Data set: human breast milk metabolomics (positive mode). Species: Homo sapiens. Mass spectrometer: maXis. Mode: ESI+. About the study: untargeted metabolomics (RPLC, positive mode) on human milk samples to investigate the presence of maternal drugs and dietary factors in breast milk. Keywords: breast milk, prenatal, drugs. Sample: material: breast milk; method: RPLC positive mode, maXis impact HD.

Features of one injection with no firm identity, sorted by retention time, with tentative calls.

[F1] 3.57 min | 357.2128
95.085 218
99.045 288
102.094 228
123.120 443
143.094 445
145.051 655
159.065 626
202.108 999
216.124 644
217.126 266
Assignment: Reads as magnesium adduct ion (MgC17H34N2O2Cl+).

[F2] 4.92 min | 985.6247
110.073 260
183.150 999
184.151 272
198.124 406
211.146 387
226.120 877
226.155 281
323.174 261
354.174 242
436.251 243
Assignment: Formula: undetermined. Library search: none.

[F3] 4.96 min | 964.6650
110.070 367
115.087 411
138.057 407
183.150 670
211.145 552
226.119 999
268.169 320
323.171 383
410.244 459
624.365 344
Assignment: Small ions: 115.087 C5H11N2O+. Formula: undetermined. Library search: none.

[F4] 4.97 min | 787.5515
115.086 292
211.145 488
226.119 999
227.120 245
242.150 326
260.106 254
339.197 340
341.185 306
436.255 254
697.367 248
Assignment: Small ions: 115.086 C5H11N2O+. Formula: undetermined. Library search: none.
